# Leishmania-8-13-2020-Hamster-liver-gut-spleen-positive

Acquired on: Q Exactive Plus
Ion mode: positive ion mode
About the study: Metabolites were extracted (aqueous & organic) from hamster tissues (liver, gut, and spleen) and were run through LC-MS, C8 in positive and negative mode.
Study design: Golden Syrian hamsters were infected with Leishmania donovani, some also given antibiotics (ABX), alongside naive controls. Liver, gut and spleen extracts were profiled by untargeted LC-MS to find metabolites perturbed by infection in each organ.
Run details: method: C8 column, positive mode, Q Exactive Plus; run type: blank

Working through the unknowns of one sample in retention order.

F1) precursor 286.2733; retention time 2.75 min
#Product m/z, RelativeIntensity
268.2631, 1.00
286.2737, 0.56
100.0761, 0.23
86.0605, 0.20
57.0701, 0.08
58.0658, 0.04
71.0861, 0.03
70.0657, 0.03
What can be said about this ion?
Ion C17H36NO2+, likely [M+H]+ of C17H35NO2; structure open.

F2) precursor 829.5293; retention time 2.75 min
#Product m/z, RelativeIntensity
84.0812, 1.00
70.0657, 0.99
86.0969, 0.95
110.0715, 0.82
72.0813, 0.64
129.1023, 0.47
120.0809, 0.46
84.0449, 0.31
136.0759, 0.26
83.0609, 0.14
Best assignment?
Fragments with one fitting formula: 136.0759 C8H10NO+, 120.0809 C8H10N+, 110.0715 C5H8N3+, 86.0969 C5H12N+, 84.0812 C5H10N+, 84.0449 C4H6NO+, 83.0609 C4H7N2+, 72.0813 C4H10N+, 70.0657 C4H8N+. Possible markers: 136.0759 (tyrosine immonium), 120.0809 (phenylalanine immonium), 110.0715 (histidine immonium). No confident formula. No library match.

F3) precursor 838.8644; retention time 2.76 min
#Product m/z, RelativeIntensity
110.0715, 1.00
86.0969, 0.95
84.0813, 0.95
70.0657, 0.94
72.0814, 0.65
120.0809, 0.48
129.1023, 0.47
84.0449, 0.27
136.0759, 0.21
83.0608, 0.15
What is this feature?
Fragments with one fitting formula: 136.0759 C8H10NO+, 120.0809 C8H10N+, 110.0715 C5H8N3+, 86.0969 C5H12N+, 84.0813 C5H10N+, 84.0449 C4H6NO+, 83.0608 C4H7N2+, 72.0814 C4H10N+, 70.0657 C4H8N+. Possible markers: 136.0759 (tyrosine immonium), 120.0809 (phenylalanine immonium), 110.0715 (histidine immonium). No confident formula. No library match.

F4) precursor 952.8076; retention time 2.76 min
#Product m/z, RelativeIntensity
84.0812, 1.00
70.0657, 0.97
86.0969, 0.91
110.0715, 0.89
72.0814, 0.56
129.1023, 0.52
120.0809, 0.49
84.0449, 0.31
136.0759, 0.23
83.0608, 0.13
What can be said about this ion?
Fragments with one fitting formula: 136.0759 C8H10NO+, 120.0809 C8H10N+, 110.0715 C5H8N3+, 86.0969 C5H12N+, 84.0812 C5H10N+, 84.0449 C4H6NO+, 83.0608 C4H7N2+, 72.0814 C4H10N+, 70.0657 C4H8N+. Possible markers: 136.0759 (tyrosine immonium), 120.0809 (phenylalanine immonium), 110.0715 (histidine immonium). No confident formula. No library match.

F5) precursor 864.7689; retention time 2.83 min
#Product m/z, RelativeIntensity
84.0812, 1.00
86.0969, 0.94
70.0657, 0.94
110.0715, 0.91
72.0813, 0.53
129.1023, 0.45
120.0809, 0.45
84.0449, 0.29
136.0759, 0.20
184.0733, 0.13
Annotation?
Fragments with one fitting formula: 136.0759 C8H10NO+, 120.0809 C8H10N+, 110.0715 C5H8N3+, 86.0969 C5H12N+, 84.0812 C5H10N+, 84.0449 C4H6NO+, 72.0813 C4H10N+, 70.0657 C4H8N+. Possible markers: 136.0759 (tyrosine immonium), 120.0809 (phenylalanine immonium), 110.0715 (histidine immonium). No confident formula. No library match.

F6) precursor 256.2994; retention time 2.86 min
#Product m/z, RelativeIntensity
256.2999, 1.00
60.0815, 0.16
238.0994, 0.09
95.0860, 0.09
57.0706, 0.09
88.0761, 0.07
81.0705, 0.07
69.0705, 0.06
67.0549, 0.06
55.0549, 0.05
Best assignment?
Composition C17H38N+; not identified further.

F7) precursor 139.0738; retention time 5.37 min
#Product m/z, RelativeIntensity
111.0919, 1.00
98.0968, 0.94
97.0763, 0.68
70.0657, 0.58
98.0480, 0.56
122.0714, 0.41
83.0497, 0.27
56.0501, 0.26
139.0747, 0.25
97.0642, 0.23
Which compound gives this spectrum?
Losses from the precursor: C2H2O to 97.0642. Fragments with one fitting formula: 122.0714 C6H8N3+, 97.0763 C5H9N2+, 83.0497 C5H7O+, 70.0657 C4H8N+. Possible markers: 70.0657 (proline immonium). No confident formula. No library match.

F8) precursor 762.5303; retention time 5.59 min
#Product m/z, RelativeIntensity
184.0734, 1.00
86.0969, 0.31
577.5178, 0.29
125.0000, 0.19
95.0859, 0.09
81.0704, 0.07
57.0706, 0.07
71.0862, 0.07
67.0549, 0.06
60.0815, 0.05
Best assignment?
Probably PS 34:1, C40H76NO10P, as [M+H]+.
Annotated peaks: 184.0734 C5H15NO4P+ | 125.0000 C2H6O4P+ | 95.0859 C7H11+ | 86.0969 C5H12N+ | 81.0704 C6H9+ | 71.0862 C5H11+ | 67.0549 C5H7+ | 60.0815 C3H10N+ | 57.0706 C4H9+

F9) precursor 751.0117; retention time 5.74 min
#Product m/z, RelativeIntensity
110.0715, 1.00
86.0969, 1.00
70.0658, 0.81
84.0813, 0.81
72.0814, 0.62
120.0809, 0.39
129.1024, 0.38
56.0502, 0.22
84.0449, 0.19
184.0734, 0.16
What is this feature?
Fragments with one fitting formula: 120.0809 C8H10N+, 110.0715 C5H8N3+, 86.0969 C5H12N+, 84.0813 C5H10N+, 84.0449 C4H6NO+, 72.0814 C4H10N+, 70.0658 C4H8N+, 56.0502 C3H6N+. Possible markers: 120.0809 (phenylalanine immonium), 110.0715 (histidine immonium), 84.0813 (lysine or pipecolate immonium). No confident formula. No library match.

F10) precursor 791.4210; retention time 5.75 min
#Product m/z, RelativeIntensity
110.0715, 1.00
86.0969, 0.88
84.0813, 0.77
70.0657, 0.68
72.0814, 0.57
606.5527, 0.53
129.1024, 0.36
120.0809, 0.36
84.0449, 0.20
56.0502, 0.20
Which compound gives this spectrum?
Fragments with one fitting formula: 120.0809 C8H10N+, 110.0715 C5H8N3+, 86.0969 C5H12N+, 84.0813 C5H10N+, 84.0449 C4H6NO+, 72.0814 C4H10N+, 70.0657 C4H8N+, 56.0502 C3H6N+. Possible markers: 120.0809 (phenylalanine immonium), 110.0715 (histidine immonium), 84.0813 (lysine or pipecolate immonium). No confident formula. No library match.

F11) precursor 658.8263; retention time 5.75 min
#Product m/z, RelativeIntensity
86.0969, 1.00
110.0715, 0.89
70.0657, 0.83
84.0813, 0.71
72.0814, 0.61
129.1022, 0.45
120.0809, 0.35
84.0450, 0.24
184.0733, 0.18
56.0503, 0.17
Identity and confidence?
Fragments with one fitting formula: 120.0809 C8H10N+, 110.0715 C5H8N3+, 86.0969 C5H12N+, 84.0813 C5H10N+, 84.0450 C4H6NO+, 72.0814 C4H10N+, 70.0657 C4H8N+, 56.0503 C3H6N+. Possible markers: 120.0809 (phenylalanine immonium), 110.0715 (histidine immonium), 84.0813 (lysine or pipecolate immonium). No confident formula. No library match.

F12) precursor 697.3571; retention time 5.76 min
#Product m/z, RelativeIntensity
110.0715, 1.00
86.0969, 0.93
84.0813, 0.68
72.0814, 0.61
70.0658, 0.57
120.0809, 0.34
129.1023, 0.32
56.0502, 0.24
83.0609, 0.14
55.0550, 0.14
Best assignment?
Fragments with one fitting formula: 120.0809 C8H10N+, 110.0715 C5H8N3+, 86.0969 C5H12N+, 84.0813 C5H10N+, 83.0609 C4H7N2+, 72.0814 C4H10N+, 70.0658 C4H8N+, 56.0502 C3H6N+, 55.0550 C4H7+. Possible markers: 120.0809 (phenylalanine immonium), 110.0715 (histidine immonium), 84.0813 (lysine or pipecolate immonium). Tentative formulas, best first: C41H53N4O2S2+ (score 0.10, explains 100%). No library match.

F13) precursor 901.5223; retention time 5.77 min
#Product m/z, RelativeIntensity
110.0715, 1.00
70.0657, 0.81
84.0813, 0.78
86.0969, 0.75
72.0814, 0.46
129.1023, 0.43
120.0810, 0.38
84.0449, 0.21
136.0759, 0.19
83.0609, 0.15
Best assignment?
Fragments with one fitting formula: 136.0759 C8H10NO+, 120.0810 C8H10N+, 110.0715 C5H8N3+, 86.0969 C5H12N+, 84.0813 C5H10N+, 84.0449 C4H6NO+, 83.0609 C4H7N2+, 72.0814 C4H10N+, 70.0657 C4H8N+. Possible markers: 136.0759 (tyrosine immonium), 120.0810 (phenylalanine immonium), 110.0715 (histidine immonium). No confident formula. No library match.

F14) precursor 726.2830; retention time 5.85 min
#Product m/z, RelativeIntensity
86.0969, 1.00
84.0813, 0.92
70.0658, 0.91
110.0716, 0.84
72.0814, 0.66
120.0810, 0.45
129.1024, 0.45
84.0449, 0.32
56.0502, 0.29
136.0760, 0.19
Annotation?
Fragments with one fitting formula: 136.0760 C8H10NO+, 129.1024 C6H13N2O+, 120.0810 C8H10N+, 110.0716 C5H8N3+, 86.0969 C5H12N+, 84.0813 C5H10N+, 84.0449 C4H6NO+, 72.0814 C4H10N+, 70.0658 C4H8N+, 56.0502 C3H6N+. Possible markers: 136.0760 (tyrosine immonium), 120.0810 (phenylalanine immonium), 110.0716 (histidine immonium). Tentative formulas, best first: C40H44N3O8S+ (score 0.08, explains 100%). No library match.

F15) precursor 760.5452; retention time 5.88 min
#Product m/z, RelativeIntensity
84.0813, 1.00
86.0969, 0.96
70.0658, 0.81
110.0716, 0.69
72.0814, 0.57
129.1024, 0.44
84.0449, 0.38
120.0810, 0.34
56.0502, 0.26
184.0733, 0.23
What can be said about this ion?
Fragments with one fitting formula: 129.1024 C6H13N2O+, 120.0810 C8H10N+, 110.0716 C5H8N3+, 86.0969 C5H12N+, 84.0813 C5H10N+, 84.0449 C4H6NO+, 72.0814 C4H10N+, 70.0658 C4H8N+, 56.0502 C3H6N+. Possible markers: 120.0810 (phenylalanine immonium), 110.0716 (histidine immonium), 84.0813 (lysine or pipecolate immonium). No confident formula. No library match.

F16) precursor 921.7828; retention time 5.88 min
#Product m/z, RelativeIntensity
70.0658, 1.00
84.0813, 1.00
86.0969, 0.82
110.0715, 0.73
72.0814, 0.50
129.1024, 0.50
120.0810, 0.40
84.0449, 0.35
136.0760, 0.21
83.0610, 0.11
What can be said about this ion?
Fragments with one fitting formula: 136.0760 C8H10NO+, 120.0810 C8H10N+, 110.0715 C5H8N3+, 86.0969 C5H12N+, 84.0813 C5H10N+, 84.0449 C4H6NO+, 83.0610 C4H7N2+, 72.0814 C4H10N+, 70.0658 C4H8N+. Possible markers: 136.0760 (tyrosine immonium), 120.0810 (phenylalanine immonium), 110.0715 (histidine immonium). No confident formula. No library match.

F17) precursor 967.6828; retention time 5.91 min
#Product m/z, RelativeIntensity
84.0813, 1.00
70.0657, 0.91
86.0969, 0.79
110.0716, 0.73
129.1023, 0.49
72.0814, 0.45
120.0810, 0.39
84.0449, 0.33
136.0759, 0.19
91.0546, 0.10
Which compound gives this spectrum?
Fragments with one fitting formula: 136.0759 C8H10NO+, 120.0810 C8H10N+, 110.0716 C5H8N3+, 91.0546 C7H7+, 86.0969 C5H12N+, 84.0813 C5H10N+, 84.0449 C4H6NO+, 72.0814 C4H10N+, 70.0657 C4H8N+. Possible markers: 136.0759 (tyrosine immonium), 120.0810 (phenylalanine immonium), 110.0716 (histidine immonium). No confident formula. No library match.

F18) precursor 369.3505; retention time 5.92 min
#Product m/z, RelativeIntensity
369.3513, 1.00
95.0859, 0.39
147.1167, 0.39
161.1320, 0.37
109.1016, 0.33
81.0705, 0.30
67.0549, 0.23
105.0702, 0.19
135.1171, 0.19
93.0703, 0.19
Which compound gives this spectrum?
Fragments with one fitting formula: 147.1167 C11H15+, 135.1171 C10H15+, 109.1016 C8H13+, 105.0702 C8H9+, 95.0859 C7H11+, 93.0703 C7H9+, 81.0705 C6H9+, 67.0549 C5H7+. No confident formula. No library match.

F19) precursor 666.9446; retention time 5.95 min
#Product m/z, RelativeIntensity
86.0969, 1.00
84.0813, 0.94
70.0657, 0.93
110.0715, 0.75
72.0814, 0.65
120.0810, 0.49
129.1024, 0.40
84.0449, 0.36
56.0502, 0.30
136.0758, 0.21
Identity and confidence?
Fragments with one fitting formula: 129.1024 C6H13N2O+, 120.0810 C8H10N+, 110.0715 C5H8N3+, 86.0969 C5H12N+, 84.0813 C5H10N+, 84.0449 C4H6NO+, 72.0814 C4H10N+, 70.0657 C4H8N+, 56.0502 C3H6N+. Possible markers: 120.0810 (phenylalanine immonium), 110.0715 (histidine immonium), 86.0969 (leucine or isoleucine immonium). No confident formula. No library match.

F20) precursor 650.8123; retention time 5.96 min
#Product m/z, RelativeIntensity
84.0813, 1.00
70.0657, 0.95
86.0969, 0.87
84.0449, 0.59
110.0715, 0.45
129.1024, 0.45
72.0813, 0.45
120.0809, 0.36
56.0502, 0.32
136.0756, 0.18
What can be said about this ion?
Fragments with one fitting formula: 120.0809 C8H10N+, 110.0715 C5H8N3+, 86.0969 C5H12N+, 84.0813 C5H10N+, 84.0449 C4H6NO+, 72.0813 C4H10N+, 70.0657 C4H8N+, 56.0502 C3H6N+. Possible markers: 120.0809 (phenylalanine immonium), 110.0715 (histidine immonium), 86.0969 (leucine or isoleucine immonium). No confident formula. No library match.

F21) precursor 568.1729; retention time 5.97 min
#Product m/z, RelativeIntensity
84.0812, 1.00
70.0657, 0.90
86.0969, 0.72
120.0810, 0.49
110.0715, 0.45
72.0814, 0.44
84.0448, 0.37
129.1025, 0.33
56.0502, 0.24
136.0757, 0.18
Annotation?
Fragments with one fitting formula: 129.1025 C6H13N2O+, 120.0810 C8H10N+, 110.0715 C5H8N3+, 86.0969 C5H12N+, 84.0812 C5H10N+, 84.0448 C4H6NO+, 72.0814 C4H10N+, 70.0657 C4H8N+, 56.0502 C3H6N+. Possible markers: 120.0810 (phenylalanine immonium), 110.0715 (histidine immonium), 86.0969 (leucine or isoleucine immonium). No confident formula. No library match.

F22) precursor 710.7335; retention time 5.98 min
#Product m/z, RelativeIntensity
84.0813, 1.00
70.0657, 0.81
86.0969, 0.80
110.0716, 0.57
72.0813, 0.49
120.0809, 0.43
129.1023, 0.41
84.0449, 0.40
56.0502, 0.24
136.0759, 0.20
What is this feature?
Fragments with one fitting formula: 136.0759 C8H10NO+, 120.0809 C8H10N+, 110.0716 C5H8N3+, 86.0969 C5H12N+, 84.0813 C5H10N+, 84.0449 C4H6NO+, 72.0813 C4H10N+, 70.0657 C4H8N+, 56.0502 C3H6N+. Possible markers: 136.0759 (tyrosine immonium), 120.0809 (phenylalanine immonium), 110.0716 (histidine immonium). No confident formula. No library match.

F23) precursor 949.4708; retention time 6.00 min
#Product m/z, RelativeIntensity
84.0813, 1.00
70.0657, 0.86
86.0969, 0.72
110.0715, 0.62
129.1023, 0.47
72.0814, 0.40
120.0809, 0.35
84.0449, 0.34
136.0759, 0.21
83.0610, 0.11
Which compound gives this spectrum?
Fragments with one fitting formula: 136.0759 C8H10NO+, 120.0809 C8H10N+, 110.0715 C5H8N3+, 86.0969 C5H12N+, 84.0813 C5H10N+, 84.0449 C4H6NO+, 83.0610 C4H7N2+, 72.0814 C4H10N+, 70.0657 C4H8N+. Possible markers: 136.0759 (tyrosine immonium), 120.0809 (phenylalanine immonium), 110.0715 (histidine immonium). No confident formula. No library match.

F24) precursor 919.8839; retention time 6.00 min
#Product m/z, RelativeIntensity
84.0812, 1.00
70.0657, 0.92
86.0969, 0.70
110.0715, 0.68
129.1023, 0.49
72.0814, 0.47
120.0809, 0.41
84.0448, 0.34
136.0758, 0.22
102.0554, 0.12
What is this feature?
Fragments with one fitting formula: 120.0809 C8H10N+, 110.0715 C5H8N3+, 102.0554 C4H8NO2+, 86.0969 C5H12N+, 84.0812 C5H10N+, 84.0448 C4H6NO+, 72.0814 C4H10N+, 70.0657 C4H8N+. Possible markers: 120.0809 (phenylalanine immonium), 110.0715 (histidine immonium), 86.0969 (leucine or isoleucine immonium). No confident formula. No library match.

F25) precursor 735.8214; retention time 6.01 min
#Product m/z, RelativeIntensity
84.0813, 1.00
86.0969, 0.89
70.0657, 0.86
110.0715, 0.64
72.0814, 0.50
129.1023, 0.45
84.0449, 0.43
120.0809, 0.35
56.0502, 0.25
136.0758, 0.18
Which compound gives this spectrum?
Fragments with one fitting formula: 120.0809 C8H10N+, 110.0715 C5H8N3+, 86.0969 C5H12N+, 84.0813 C5H10N+, 84.0449 C4H6NO+, 72.0814 C4H10N+, 70.0657 C4H8N+, 56.0502 C3H6N+. Possible markers: 120.0809 (phenylalanine immonium), 110.0715 (histidine immonium), 84.0813 (lysine or pipecolate immonium). No confident formula. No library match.

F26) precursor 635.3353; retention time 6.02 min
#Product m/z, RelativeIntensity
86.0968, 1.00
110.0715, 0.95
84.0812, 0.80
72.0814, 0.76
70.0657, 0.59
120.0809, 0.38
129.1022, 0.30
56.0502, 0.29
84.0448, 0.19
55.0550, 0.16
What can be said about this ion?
Fragments with one fitting formula: 120.0809 C8H10N+, 110.0715 C5H8N3+, 86.0968 C5H12N+, 84.0812 C5H10N+, 84.0448 C4H6NO+, 72.0814 C4H10N+, 70.0657 C4H8N+, 56.0502 C3H6N+, 55.0550 C4H7+. Possible markers: 120.0809 (phenylalanine immonium), 110.0715 (histidine immonium), 86.0968 (leucine or isoleucine immonium). No confident formula. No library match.

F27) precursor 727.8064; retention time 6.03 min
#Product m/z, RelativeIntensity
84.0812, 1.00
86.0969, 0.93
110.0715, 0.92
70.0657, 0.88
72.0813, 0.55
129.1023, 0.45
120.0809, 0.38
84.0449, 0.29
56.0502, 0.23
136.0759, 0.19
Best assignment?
Fragments with one fitting formula: 136.0759 C8H10NO+, 120.0809 C8H10N+, 110.0715 C5H8N3+, 86.0969 C5H12N+, 84.0812 C5H10N+, 84.0449 C4H6NO+, 72.0813 C4H10N+, 70.0657 C4H8N+, 56.0502 C3H6N+. Possible markers: 136.0759 (tyrosine immonium), 120.0809 (phenylalanine immonium), 110.0715 (histidine immonium). No confident formula. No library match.

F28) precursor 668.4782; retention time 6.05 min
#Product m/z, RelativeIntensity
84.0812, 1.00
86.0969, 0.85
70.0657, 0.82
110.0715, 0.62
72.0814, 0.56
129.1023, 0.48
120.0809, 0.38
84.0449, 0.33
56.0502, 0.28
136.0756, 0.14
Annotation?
Fragments with one fitting formula: 120.0809 C8H10N+, 110.0715 C5H8N3+, 86.0969 C5H12N+, 84.0812 C5H10N+, 84.0449 C4H6NO+, 72.0814 C4H10N+, 70.0657 C4H8N+, 56.0502 C3H6N+. Possible markers: 120.0809 (phenylalanine immonium), 110.0715 (histidine immonium), 86.0969 (leucine or isoleucine immonium). No confident formula. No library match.

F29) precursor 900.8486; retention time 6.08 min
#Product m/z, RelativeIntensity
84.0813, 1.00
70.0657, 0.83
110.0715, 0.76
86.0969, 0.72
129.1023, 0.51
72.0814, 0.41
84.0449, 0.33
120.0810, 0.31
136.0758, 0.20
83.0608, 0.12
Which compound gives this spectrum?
Fragments with one fitting formula: 120.0810 C8H10N+, 110.0715 C5H8N3+, 86.0969 C5H12N+, 84.0813 C5H10N+, 84.0449 C4H6NO+, 83.0608 C4H7N2+, 72.0814 C4H10N+, 70.0657 C4H8N+. Possible markers: 120.0810 (phenylalanine immonium), 110.0715 (histidine immonium), 86.0969 (leucine or isoleucine immonium). No confident formula. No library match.

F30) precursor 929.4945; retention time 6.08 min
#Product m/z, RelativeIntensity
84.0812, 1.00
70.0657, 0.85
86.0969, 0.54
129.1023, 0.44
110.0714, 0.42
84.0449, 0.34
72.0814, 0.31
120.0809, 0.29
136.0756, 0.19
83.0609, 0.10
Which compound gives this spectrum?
Fragments with one fitting formula: 120.0809 C8H10N+, 110.0714 C5H8N3+, 86.0969 C5H12N+, 84.0812 C5H10N+, 84.0449 C4H6NO+, 83.0609 C4H7N2+, 72.0814 C4H10N+, 70.0657 C4H8N+. Possible markers: 120.0809 (phenylalanine immonium), 110.0714 (histidine immonium), 86.0969 (leucine or isoleucine immonium). No confident formula. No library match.

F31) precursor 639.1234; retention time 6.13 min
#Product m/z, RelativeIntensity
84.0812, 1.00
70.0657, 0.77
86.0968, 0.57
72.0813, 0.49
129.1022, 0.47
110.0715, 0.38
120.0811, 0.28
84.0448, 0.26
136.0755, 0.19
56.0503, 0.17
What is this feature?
Fragments with one fitting formula: 120.0811 C8H10N+, 110.0715 C5H8N3+, 86.0968 C5H12N+, 84.0812 C5H10N+, 84.0448 C4H6NO+, 72.0813 C4H10N+, 70.0657 C4H8N+, 56.0503 C3H6N+. Possible markers: 120.0811 (phenylalanine immonium), 110.0715 (histidine immonium), 86.0968 (leucine or isoleucine immonium). Tentative formulas, best first: C33H23N2O12+ (score 0.09, explains 88%). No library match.

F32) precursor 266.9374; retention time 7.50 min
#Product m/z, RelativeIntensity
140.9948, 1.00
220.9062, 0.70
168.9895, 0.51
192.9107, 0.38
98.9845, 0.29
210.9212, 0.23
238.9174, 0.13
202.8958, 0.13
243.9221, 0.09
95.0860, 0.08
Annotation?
Likely inorganic or metal-containing ion.
